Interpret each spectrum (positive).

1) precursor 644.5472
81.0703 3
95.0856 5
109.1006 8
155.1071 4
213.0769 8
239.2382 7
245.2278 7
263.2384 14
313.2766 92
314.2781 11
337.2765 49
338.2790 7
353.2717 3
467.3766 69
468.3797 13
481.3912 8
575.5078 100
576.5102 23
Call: Ion formula probably C37H74NO7+. Confidence 0.75. Elutes at 17.4 min.
Fragment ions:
- 337.2765 = C24H35N+•
- 313.2766 = C22H35N+•
- 109.1006 = C8H13+
- 95.0856 = C7H11+

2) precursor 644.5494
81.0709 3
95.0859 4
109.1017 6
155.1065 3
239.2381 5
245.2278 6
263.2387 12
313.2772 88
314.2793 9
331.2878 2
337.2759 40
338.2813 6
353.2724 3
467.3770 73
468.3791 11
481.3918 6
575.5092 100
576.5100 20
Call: Ion formula probably C37H74NO7+. Elutes at 17.4 min.

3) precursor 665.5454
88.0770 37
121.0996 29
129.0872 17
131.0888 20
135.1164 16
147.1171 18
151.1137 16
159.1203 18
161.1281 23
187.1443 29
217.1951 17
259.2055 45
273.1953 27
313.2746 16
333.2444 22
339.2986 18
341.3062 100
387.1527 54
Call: Ion formula probably C39H73N2O6+. Another ion of the same compound would help confirm this. Confidence 0.76. Elutes at 17.4 min.
Fragment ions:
- 341.3062 = C24H39N+•
- 339.2986 = C20H39N2O2+
- 333.2444 = C24H31N+•
- 313.2746 = C22H35N+•
- 273.1953 = C17H25N2O+
- 259.2055 = C18H27O+
- 217.1951 = C16H25+
- 187.1443 = C9H19N2O2+
- 161.1281 = C7H17N2O2+
- 147.1171 = C11H15+
- 135.1164 = C10H15+

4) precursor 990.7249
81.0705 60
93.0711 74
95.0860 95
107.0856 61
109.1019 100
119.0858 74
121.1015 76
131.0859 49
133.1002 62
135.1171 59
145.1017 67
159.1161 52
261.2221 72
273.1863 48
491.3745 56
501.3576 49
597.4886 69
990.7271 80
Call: Ion formula probably C57H100NO12+. Confidence 0.66. Elutes at 17.4 min.
Fragment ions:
- 990.7271 = C57H100NO12+ precursor
- 597.4886 = C39H65O4+
- 501.3576 = C31H49O5+
- 491.3745 = C33H49NO2+•
- 159.1161 = C12H15+
- 145.1017 = C11H13+
- 135.1171 = C10H15+
- 131.0859 = C10H11+
- 119.0858 = C9H11+
- 107.0856 = C8H11+
- 95.0860 = C7H11+
- 81.0705 = C6H9+

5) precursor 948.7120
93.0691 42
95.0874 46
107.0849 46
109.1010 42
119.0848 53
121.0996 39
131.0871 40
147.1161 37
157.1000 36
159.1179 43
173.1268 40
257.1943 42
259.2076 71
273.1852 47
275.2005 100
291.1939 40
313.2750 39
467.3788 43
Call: Fragments with one fitting formula: 147.1161 C11H15+, 119.0848 C9H11+, 109.1010 C8H13+, 107.0849 C8H11+, 93.0691 C7H9+. Elutes at 17.6 min.

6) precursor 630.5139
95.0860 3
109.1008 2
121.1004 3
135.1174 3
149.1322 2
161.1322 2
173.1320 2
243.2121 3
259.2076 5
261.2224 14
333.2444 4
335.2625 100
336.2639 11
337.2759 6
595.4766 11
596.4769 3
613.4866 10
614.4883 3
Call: Neutral losses: NH3 to 613.4866, H2O + NH3 to 595.4766. Elutes at 17.6 min.

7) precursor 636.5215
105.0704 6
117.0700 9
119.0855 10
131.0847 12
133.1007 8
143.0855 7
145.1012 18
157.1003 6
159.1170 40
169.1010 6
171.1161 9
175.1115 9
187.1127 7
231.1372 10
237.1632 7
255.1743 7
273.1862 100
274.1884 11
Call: Likely formula C38H66O6 ([M+NH4]+, ion C38H70NO6+). Elutes at 17.5 min.

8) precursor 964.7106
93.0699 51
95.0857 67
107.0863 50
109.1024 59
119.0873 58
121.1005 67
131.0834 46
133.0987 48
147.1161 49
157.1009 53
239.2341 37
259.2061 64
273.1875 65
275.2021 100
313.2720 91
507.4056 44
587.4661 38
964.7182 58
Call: Fragments with one fitting formula: 157.1009 C12H13+, 147.1161 C11H15+, 95.0857 C7H11+, 93.0699 C7H9+. Elutes at 17.3 min.

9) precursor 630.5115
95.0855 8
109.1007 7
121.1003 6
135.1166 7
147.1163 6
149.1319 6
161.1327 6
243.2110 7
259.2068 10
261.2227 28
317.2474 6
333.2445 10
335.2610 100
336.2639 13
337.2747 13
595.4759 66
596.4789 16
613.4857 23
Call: Ion formula C39H68NO5+; adduct and structure open. Elutes at 17.5 min.

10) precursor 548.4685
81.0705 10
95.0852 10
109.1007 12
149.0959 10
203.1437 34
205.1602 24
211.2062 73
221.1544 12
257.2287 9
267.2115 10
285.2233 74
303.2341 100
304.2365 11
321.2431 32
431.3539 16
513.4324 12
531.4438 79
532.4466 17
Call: Ion formula C34H62NO4+; adduct and structure open. This scan alone may not settle the call. Elutes at 17.5 min.

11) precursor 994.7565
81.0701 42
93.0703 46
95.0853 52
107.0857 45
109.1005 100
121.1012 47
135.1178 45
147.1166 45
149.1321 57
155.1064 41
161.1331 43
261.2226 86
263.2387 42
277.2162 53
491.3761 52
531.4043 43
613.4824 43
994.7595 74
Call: Fragments with one fitting formula: 155.1064 C9H15O2+, 149.1321 C11H17+, 147.1166 C11H15+, 109.1005 C8H13+, 107.0857 C8H11+, 95.0853 C7H11+, 93.0703 C7H9+, 81.0701 C6H9+. Elutes at 17.6 min.

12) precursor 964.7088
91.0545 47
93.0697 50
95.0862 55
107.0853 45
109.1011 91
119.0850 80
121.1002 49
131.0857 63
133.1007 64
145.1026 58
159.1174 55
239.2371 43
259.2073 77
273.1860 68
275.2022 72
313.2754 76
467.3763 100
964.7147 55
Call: Fragments with one fitting formula: 131.0857 C10H11+, 119.0850 C9H11+, 109.1011 C8H13+, 107.0853 C8H11+, 93.0697 C7H9+, 91.0545 C7H7+. Possible markers: 91.0545 (benzyl or tropylium). Elutes at 17.4 min.

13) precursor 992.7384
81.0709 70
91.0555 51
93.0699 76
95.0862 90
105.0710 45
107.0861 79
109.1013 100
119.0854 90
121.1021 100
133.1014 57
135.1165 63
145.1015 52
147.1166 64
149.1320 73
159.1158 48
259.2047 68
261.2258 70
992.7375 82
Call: Ion formula probably C57H102NO12+. Confidence 0.51. Elutes at 17.4 min.
Fragment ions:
- 992.7375 = C57H102NO12+ precursor
- 259.2047 = C18H27O+
- 159.1158 = C12H15+
- 149.1320 = C11H17+
- 147.1166 = C11H15+
- 145.1015 = C11H13+
- 135.1165 = C10H15+
- 119.0854 = C9H11+
- 109.1013 = C8H13+
- 107.0861 = C8H11+
- 95.0862 = C7H11+
- 93.0699 = C7H9+

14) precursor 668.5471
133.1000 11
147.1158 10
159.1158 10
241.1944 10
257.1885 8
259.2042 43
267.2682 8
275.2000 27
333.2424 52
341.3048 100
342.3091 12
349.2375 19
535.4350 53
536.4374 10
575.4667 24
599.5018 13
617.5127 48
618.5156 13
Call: Ion formula probably C39H74NO7+. Elutes at 17.4 min.
Fragment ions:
- 575.4667 = C36H63O5+ (C3H11NO2 lost)
- 535.4350 = C33H59O5+
- 349.2375 = C21H33O4+
- 341.3048 = C21H41O3+
- 333.2424 = C21H33O3+
- 275.2000 = C18H27O2+
- 267.2682 = C18H35O+
- 259.2042 = C18H27O+
- 257.1885 = C18H25O+
- 241.1944 = C18H25+
- 159.1158 = C12H15+
- 147.1158 = C11H15+

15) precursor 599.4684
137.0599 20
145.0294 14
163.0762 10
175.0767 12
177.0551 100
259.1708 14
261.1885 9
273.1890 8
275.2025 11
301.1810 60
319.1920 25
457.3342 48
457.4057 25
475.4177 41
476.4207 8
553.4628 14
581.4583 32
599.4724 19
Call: Ion formula probably C38H63O5+. This scan alone may not settle the call. Elutes at 17.5 min.

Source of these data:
Sample origin: Euphorbia segetalis
Acquired on: Maxis II q-TOF
Preparation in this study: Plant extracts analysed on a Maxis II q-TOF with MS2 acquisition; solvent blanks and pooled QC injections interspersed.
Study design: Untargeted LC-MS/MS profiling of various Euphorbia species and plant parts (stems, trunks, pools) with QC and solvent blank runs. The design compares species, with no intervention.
Project: Various plant parts
